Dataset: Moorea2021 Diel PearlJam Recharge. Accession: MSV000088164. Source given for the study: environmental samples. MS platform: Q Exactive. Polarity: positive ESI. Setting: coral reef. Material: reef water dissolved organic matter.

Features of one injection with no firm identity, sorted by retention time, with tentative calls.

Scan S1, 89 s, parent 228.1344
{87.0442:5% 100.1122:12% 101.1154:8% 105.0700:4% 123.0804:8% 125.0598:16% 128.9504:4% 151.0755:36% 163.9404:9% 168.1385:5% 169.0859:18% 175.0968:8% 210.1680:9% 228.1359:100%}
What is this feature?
Best ion formula, uncertain: C10H18N3O3+. This ion alone may not settle the call. Confidence 0.89.
Peaks:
- 87.0442: C4H7O2+ (loss of C6H11N3O)
- 100.1122: C6H14N+ (loss of C4H4N2O3)
- 105.0700: C8H9+ (loss of C2H9N3O3)
- 123.0804: C8H11O+ (loss of C2H7N3O2)
- 125.0598: C7H9O2+ (loss of C3H9N3O)
- 151.0755: C9H11O2+ (loss of CH7N3O)
- 169.0859: C9H13O3+ (loss of CH5N3)
- 228.1359: C10H18N3O3+ (precursor)

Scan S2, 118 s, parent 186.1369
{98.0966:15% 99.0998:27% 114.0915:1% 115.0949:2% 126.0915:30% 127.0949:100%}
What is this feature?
Small ions: 126.0915 C7H12NO+.

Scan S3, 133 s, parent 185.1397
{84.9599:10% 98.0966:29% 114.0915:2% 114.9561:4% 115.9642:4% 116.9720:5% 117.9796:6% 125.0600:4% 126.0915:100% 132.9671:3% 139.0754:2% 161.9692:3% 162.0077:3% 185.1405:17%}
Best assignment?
Best ion formula, uncertain: C8H17N4O+. The call may need more than this one scan. Confidence 0.81.
Peaks:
- 98.0966: C6H12N+ (loss of C2H5N3O)
- 126.0915: C7H12NO+ (loss of CH5N3)
- 185.1405: C8H17N4O+ (precursor)

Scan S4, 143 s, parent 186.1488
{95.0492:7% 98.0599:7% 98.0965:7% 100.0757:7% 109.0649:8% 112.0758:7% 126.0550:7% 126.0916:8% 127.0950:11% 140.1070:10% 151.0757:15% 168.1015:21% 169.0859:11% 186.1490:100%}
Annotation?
Likely formula C10H19NO2 ([M+H]+, ion C10H20NO2+).

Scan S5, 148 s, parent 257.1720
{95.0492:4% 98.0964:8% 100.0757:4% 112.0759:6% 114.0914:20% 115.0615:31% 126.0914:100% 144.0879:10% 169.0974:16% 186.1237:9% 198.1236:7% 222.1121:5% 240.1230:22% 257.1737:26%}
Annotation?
Small ions: 98.0964 C6H12N+.

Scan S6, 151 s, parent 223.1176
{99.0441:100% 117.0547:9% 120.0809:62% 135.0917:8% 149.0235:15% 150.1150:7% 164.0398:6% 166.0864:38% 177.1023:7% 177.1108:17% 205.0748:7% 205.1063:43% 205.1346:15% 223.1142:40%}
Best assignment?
Precursor loses H2O to 205.1063. Small ions: 166.0864 C9H12NO2+, 135.0917 C8H11N2+, 120.0809 C8H10N+, 117.0547 C5H9O3+.

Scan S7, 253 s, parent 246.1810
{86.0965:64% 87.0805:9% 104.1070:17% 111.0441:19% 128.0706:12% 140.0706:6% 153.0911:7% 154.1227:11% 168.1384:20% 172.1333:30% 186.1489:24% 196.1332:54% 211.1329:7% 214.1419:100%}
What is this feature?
Likely formula C11H23N3O3 ([M+H]+, ion C11H24N3O3+). A better scan would help confirm this. Confidence 0.77.
Peaks:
- 86.0965: C5H12N+ (loss of C6H12N2O3)
- 87.0805: C5H11O+ (loss of C6H13N3O2)
- 104.1070: C5H14NO+ (loss of C6H10N2O2)
- 111.0441: C6H7O2+ (loss of C5H17N3O)
- 128.0706: C6H10NO2+ (loss of C5H14N2O)
- 153.0911: C9H13O2+ (loss of C2H11N3O)
- 154.1227: C9H16NO+ (loss of C2H8N2O2)
- 168.1384: C10H18NO+ (loss of CH6N2O2)
- 172.1333: C9H18NO2+ (loss of C2H6N2O)
- 186.1489: C10H20NO2+ (loss of CH4N2O)

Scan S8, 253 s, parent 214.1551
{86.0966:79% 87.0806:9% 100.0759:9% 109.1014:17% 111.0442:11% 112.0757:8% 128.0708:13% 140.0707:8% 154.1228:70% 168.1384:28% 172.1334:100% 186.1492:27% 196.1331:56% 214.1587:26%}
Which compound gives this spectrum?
Best ion formula, uncertain: C10H20N3O2+. Confidence 0.72.
Peaks:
- 86.0966: C5H12N+ (loss of C5H8N2O2)
- 87.0806: C5H11O+ (loss of C5H9N3O)
- 100.0759: C5H10NO+ (loss of C5H10N2O)
- 109.1014: C8H13+ (loss of C2H7N3O2)
- 111.0442: C6H7O2+ (loss of C4H13N3)
- 112.0757: C6H10NO+ (loss of C4H10N2O)
- 128.0708: C6H10NO2+ (loss of C4H10N2)
- 140.0707: C7H10NO2+ (loss of C3H10N2)
- 154.1228: C9H16NO+ (loss of CH4N2O)
- 172.1334: C9H18NO2+ (loss of CH2N2)

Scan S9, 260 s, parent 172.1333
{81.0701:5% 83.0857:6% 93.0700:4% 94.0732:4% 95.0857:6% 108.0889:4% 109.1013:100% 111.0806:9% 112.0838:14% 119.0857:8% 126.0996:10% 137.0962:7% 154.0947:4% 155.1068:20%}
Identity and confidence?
Likely formula C9H14O2 ([M+NH4]+, ion C9H18NO2+). Confidence 0.82.
Peaks:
- 81.0701: C6H9+ (loss of C3H9NO2)
- 83.0857: C6H11+ (loss of C3H7NO2)
- 95.0857: C7H11+ (loss of C2H7NO2)
- 109.1013: C8H13+ (loss of CH5NO2)
- 111.0806: C7H11O+ (loss of C2H7NO)
- 119.0857: C9H11+ (loss of 2 H2O + NH3)
- 137.0962: C9H13O+ (loss of H2O + NH3)
- 155.1068: C9H15O2+ (loss of NH3)

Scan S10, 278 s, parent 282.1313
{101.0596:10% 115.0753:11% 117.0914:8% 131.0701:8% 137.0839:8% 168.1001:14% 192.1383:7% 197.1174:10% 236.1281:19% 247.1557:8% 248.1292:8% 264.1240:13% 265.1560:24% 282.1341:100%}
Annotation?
Small ions: 131.0701 C6H11O3+, 117.0914 C6H13O2+, 115.0753 C6H11O2+, 101.0596 C5H9O2+.

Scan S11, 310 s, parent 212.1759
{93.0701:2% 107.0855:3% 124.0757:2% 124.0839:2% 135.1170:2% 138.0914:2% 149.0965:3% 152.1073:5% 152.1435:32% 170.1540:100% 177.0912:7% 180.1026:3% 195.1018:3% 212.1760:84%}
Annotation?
Likely formula C11H21N3O ([M+H]+, ion C11H22N3O+). Confidence 0.79.
Peaks:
- 152.1073: C9H14NO+ (loss of C2H8N2)
- 152.1435: C10H18N+ (loss of CH4N2O)
- 170.1540: C10H20NO+ (loss of CH2N2)
- 212.1760: C11H22N3O+ (precursor)

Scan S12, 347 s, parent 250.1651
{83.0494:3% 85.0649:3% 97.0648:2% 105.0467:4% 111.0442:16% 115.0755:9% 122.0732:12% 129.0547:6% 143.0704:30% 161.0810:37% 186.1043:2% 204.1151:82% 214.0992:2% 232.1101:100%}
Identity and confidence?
Ion formula C11H24NO5+; adduct and structure open. This ion alone may not settle the call. Some main peaks are unassigned, so the spectrum may be mixed.

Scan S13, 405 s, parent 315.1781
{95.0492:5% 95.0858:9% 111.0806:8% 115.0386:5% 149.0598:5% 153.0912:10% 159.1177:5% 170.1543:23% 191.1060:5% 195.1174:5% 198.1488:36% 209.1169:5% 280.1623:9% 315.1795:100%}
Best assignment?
Small ions: 170.1543 C10H20NO+, 115.0386 C5H7O3+, 111.0806 C7H11O+, 95.0858 C7H11+, 95.0492 C6H7O+.

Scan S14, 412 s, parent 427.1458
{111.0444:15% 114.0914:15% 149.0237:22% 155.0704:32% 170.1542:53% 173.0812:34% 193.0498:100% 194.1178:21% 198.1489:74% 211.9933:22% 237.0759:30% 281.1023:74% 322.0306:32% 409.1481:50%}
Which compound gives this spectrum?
Formula candidates: C17H23N4O9+ (score 0.15, explains 80%). Small ions: 173.0812 C8H13O4+, 170.1542 C10H20NO+, 155.0704 C8H11O3+, 114.0914 C6H12NO+, 111.0444 C6H7O2+.

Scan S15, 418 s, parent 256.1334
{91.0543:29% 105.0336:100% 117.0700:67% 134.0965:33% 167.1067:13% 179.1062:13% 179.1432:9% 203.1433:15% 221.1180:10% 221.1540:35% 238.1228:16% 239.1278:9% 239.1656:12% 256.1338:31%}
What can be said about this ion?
Tentatively N-Benzoyl-L-phenylalaninol, O=C(NC(CO)Cc1ccccc1)c1ccccc1 or a related isomer (C16H17NO2, [M+H]+). Confidence 0.70.
Peaks:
- 91.0543: C7H7+ (loss of C9H11NO2)
- 105.0336: C7H5O+ (loss of C9H13NO)
- 117.0700: C9H9+ (loss of C7H9NO2)
- 134.0965: C9H12N+ (loss of C7H6O2)
- 167.1067: C10H15O2+ (loss of C6H3N)
- 179.1062: C11H15O2+ (loss of C5H3N)
- 238.1228: C16H16NO+ (loss of H2O)
- 256.1338: C16H18NO2+ (precursor)
Ranked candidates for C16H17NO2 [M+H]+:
- 0.22 N-Benzoyl-L-phenylalaninol, O=C(NC(CO)Cc1ccccc1)c1ccccc1
- 0.78 something else

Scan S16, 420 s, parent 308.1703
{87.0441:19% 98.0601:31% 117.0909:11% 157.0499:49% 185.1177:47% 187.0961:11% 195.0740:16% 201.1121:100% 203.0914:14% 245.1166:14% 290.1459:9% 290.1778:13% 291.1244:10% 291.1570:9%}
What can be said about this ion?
Ion formula C13H26NO7+; adduct and structure open. A better scan would help confirm this. Confidence 0.91.
Peaks:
- 87.0441: C4H7O2+
- 117.0909: C6H13O2+ (loss of C7H13NO5)
- 157.0499: C7H9O4+ (loss of C6H17NO3)
- 185.1177: C10H17O3+ (loss of C3H9NO4)
- 187.0961: C9H15O4+ (loss of C4H11NO3)
- 201.1121: C10H17O4+ (loss of C3H9NO3)
- 203.0914: C9H15O5+ (loss of C4H11NO2)

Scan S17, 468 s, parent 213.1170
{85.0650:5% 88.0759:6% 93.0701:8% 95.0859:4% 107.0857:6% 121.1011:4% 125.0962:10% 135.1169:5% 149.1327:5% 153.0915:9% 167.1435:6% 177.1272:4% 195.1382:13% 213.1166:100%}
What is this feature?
Small ions: 167.1435 C11H19O+, 149.1327 C11H17+, 135.1169 C10H15+, 121.1011 C9H13+, 107.0857 C8H11+, 95.0859 C7H11+, 93.0701 C7H9+.

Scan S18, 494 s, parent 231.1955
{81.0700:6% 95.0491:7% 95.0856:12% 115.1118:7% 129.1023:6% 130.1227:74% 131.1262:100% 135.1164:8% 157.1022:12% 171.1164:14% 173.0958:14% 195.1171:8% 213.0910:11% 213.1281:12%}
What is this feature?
Best ion formula, uncertain: C13H27O3+. This ion alone may not settle the call. Some main peaks are unassigned, so the spectrum may be mixed.

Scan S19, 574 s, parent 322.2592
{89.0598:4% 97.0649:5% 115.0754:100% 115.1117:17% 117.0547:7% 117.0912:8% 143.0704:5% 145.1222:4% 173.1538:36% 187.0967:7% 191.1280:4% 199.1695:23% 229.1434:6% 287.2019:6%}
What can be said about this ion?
Likely formula C16H32O5 ([M+NH4]+, ion C16H36NO5+). A better scan would help confirm this. Confidence 0.84.
Peaks:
- 97.0649: C6H9O+
- 115.0754: C6H11O2+
- 115.1117: C7H15O+
- 117.0547: C5H9O3+
- 117.0912: C6H13O2+
- 143.0704: C7H11O3+ (loss of C9H25NO2)
- 145.1222: C8H17O2+ (loss of C8H19NO3)
- 173.1538: C10H21O2+ (loss of C6H15NO3)
- 191.1280: C9H19O4+ (loss of C7H17NO)

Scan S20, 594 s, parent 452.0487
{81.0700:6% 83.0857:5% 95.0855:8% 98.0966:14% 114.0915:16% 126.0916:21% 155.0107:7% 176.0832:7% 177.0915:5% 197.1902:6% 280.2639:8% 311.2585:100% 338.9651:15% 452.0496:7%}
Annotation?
Small ions: 126.0916 C7H12NO+, 114.0915 C6H12NO+, 98.0966 C6H12N+, 95.0855 C7H11+, 81.0700 C6H9+.

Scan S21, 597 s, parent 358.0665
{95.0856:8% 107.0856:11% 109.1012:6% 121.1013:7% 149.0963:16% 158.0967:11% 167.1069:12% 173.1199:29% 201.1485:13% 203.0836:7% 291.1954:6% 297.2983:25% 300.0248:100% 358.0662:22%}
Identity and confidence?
Formula candidates: C12H18NNaO8P+ (score 0.37, explains 80%); C19H17ClNO2S+ (score 0.31, explains 76%). Small ions: 149.0963 C10H13O+, 121.1013 C9H13+, 109.1012 C8H13+, 107.0856 C8H11+, 95.0856 C7H11+.

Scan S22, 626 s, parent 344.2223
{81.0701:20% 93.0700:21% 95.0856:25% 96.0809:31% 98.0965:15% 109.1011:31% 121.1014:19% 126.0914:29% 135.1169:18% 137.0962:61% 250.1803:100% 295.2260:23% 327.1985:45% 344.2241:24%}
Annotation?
Best ion formula, uncertain: C21H30NO3+. Confidence 0.84.
Peaks:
- 81.0701: C6H9+
- 93.0700: C7H9+
- 95.0856: C7H11+
- 96.0809: C6H10N+
- 98.0965: C6H12N+
- 109.1011: C8H13+
- 121.1014: C9H13+
- 126.0914: C7H12NO+
- 135.1169: C10H15+
- 137.0962: C9H13O+
- 250.1803: C15H24NO2+ (loss of C6H6O)
- 344.2241: C21H30NO3+ (precursor)

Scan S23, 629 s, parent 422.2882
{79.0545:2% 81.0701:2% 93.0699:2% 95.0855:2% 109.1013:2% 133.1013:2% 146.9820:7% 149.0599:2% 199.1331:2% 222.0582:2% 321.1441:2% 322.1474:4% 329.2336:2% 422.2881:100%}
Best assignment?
Small ions: 133.1013 C10H13+, 109.1013 C8H13+, 95.0855 C7H11+, 93.0699 C7H9+, 81.0701 C6H9+, 79.0545 C6H7+.

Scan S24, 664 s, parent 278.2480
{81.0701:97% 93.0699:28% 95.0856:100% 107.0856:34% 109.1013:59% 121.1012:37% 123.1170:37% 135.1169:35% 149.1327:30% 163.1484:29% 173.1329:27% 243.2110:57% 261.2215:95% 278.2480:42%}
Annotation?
Probably FA 18:3 amide, C18H31NO, as [M+H]+. Confidence 0.76.
Peaks:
- 81.0701: C6H9+ (loss of C12H23NO)
- 93.0699: C7H9+ (loss of C11H23NO)
- 95.0856: C7H11+ (loss of C11H21NO)
- 107.0856: C8H11+ (loss of C10H21NO)
- 109.1013: C8H13+ (loss of C10H19NO)
- 121.1012: C9H13+ (loss of C9H19NO)
- 123.1170: C9H15+ (loss of C9H17NO)
- 135.1169: C10H15+ (loss of C8H17NO)
- 149.1327: C11H17+ (loss of C7H15NO)
- 163.1484: C12H19+ (loss of C6H13NO)
- 243.2110: C18H27+ (loss of H2O + NH3)
- 261.2215: C18H29O+ (loss of NH3)
- 278.2480: C18H32NO+ (precursor)

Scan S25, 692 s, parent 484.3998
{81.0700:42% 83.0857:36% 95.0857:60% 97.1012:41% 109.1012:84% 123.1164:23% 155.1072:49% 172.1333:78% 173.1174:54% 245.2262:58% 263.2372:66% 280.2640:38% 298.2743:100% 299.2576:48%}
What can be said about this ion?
Likely formula C28H53NO5 ([M+H]+, ion C28H54NO5+). Confidence 0.71.
Peaks:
- 81.0700: C6H9+
- 83.0857: C6H11+
- 95.0857: C7H11+
- 97.1012: C7H13+
- 109.1012: C8H13+
- 123.1164: C9H15+
- 155.1072: C9H15O2+
- 172.1333: C9H18NO2+
- 173.1174: C9H17O3+
- 245.2262: C18H29+
- 263.2372: C18H31O+
- 280.2640: C18H34NO+
- 298.2743: C18H36NO2+ (loss of C10H18O3)
- 299.2576: C18H35O3+ (loss of C10H19NO2)
